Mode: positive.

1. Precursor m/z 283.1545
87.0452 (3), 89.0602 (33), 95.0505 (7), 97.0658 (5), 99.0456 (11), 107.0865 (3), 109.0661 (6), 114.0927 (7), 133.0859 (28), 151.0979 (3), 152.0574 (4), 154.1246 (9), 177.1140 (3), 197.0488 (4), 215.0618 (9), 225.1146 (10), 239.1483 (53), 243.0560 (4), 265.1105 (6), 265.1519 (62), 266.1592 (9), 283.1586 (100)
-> Small ions: 151.0979 C7H11N4+, 133.0859 C6H13O3+, 89.0602 C4H9O2+. Often a marker: 133.0859 (polyethylene glycol unit), 89.0602 (polyethylene glycol unit); isomers are possible. Retention 76 s.

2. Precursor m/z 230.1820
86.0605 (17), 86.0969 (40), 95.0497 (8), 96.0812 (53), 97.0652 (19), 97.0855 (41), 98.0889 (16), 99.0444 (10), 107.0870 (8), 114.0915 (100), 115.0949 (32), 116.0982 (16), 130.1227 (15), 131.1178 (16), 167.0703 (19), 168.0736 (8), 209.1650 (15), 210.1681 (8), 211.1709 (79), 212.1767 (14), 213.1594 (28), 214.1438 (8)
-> No confident match or formula. Retention 57 s.

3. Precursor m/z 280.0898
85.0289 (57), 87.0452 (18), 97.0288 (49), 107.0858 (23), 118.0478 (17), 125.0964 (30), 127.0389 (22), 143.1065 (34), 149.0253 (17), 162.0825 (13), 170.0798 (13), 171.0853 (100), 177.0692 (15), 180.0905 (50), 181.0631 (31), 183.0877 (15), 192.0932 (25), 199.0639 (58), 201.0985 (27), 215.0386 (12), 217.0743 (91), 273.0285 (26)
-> Small ions: 97.0288 C5H5O2+, 85.0289 C4H5O2+. Retention 58 s.

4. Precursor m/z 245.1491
87.0445 (4), 96.0812 (20, C6H10N+), 97.0652 (4, C6H9O+), 100.0761 (16, C5H10NO+), 114.0553 (8, C5H8NO2+), 114.0916 (100, C6H12NO+), 115.0949 (8), 131.1178 (5, C6H15N2O+), 182.1174 (4, C10H16NO2+ loss of CH5NO2), 199.0641 (34), 209.1653 (4), 210.1123 (15, C11H16NO3+ loss of H2O + NH3), 217.0746 (49), 218.0776 (6), 227.0587 (10), 227.1390 (22, C11H19N2O3+ loss of H2O), 227.1743 (9), 228.1229 (17, C11H18NO4+ loss of NH3), 228.1594 (12), 235.0851 (5), 237.1440 (4), 245.1497 (9, precursor)
-> C11H21N2O4+; most likely C11H20N2O4 as [M+H]+. No structure assigned. Retention 53 s.

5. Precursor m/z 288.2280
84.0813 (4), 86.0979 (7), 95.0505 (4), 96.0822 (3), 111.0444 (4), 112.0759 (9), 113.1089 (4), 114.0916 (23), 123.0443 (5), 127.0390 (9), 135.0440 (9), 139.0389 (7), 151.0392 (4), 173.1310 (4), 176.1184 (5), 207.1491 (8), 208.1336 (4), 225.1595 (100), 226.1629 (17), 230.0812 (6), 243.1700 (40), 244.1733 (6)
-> Ranked ion formulas (unconfirmed): C14H30N3O3+ (69% of fragment height). Losses from the precursor: C2H7N to 243.1700. Small ions: 114.0916 C6H12NO+, 112.0759 C6H10NO+. Retention 35 s.

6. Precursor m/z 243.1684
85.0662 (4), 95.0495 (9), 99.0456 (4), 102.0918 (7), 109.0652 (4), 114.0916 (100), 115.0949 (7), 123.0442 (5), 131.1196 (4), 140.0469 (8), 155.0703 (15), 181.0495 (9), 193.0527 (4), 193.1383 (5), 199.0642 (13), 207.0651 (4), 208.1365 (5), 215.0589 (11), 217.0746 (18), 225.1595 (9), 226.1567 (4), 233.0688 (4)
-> Small ions: 155.0703 C8H11O3+, 102.0918 C5H12NO+. Retention 68 s.

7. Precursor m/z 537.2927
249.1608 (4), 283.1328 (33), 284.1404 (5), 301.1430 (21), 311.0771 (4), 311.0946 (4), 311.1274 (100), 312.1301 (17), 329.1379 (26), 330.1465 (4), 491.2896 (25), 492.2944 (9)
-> Ranked ion formulas (unconfirmed): C29H42N2NaO6+ (91% of fragment height). Losses from the precursor: CH2O2 to 491.2896. Retention 54 s.

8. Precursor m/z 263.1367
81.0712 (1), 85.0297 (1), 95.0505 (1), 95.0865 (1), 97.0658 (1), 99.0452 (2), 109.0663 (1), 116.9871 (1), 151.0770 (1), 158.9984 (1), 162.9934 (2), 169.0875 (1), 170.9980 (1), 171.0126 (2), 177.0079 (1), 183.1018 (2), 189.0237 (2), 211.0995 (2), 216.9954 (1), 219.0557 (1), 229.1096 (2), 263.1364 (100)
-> Tentative composition C12H20N2NaO3+. This ion alone may not settle the call. Retention 43 s.

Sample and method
Listed for the study as a whole: Homo sapiens, environmental samples
Acquired on: Orbitrap (Q-Exactive)
Preparation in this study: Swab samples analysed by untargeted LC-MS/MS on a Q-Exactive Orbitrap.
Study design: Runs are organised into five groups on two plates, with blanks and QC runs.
Sample: material: swab
MassIVE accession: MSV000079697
